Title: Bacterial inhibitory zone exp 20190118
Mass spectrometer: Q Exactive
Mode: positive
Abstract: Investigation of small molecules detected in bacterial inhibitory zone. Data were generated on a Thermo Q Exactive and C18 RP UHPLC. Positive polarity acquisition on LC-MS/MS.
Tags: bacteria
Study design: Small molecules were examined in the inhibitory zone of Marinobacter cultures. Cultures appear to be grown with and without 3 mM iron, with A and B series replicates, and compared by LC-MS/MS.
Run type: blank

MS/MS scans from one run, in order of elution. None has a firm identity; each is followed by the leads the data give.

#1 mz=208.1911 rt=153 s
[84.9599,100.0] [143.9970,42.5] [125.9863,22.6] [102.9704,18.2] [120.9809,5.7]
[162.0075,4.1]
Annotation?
Best ion formula, uncertain: C10H26NO3+. The call may need more than this one scan. Much of the strong signal is not assigned to this ion.

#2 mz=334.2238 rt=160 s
[187.0967,100.0](C9H15O4+) [113.0599,44.8](C6H9O2+) [97.0649,42.9](C6H9O+) [299.1508,34.8] [115.0756,25.5](C6H11O2+)
[99.0443,19.6](C5H7O2+) [109.0649,18.4](C7H9O+) [111.0805,18.0](C7H11O+) [85.0650,16.7](C5H9O+) [101.0597,16.7](C5H9O2+)
[123.0805,16.3] [169.0859,14.7](C9H13O3+) [95.0493,11.6](C6H7O+) [95.0856,10.3](C7H11+) [131.0703,9.7](C6H11O3+)
[125.0603,8.7](C7H9O2+) [111.0440,6.7](C6H7O2+) [155.1062,6.6](C9H15O2+) [137.0963,5.8](C9H13O+) [193.1220,5.8]
[139.0753,5.8](C8H11O2+) [334.2213,5.4](C16H32NO6+ (precursor)) [135.0801,5.3](C9H11O+) [139.1121,5.2](C9H15O+) [157.0862,5.0](C8H13O3+)
[121.1014,5.0](C9H13+) [81.0702,4.6](C6H9+) [93.0700,4.4](C7H9+) [206.9561,4.4] [239.1285,4.0]
[106.0814,3.6]
What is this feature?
Best ion formula, uncertain: C16H32NO6+. The call may need more than this one scan.

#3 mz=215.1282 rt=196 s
[123.0805,100.0] [97.0649,36.4](C6H9O+) [99.0441,11.5](C5H7O2+) [181.1221,8.0] [95.0856,8.0](C7H11+)
[121.1013,7.0](C9H13+ (loss of C2H6O4)) [215.1261,6.9](C11H19O4+ (precursor)) [101.0596,3.9] [137.0962,3.5] [115.0755,3.3]
[109.1011,3.1]
What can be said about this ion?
Ion C11H19O4+, likely [M+H]+ of C11H18O4; structure open.
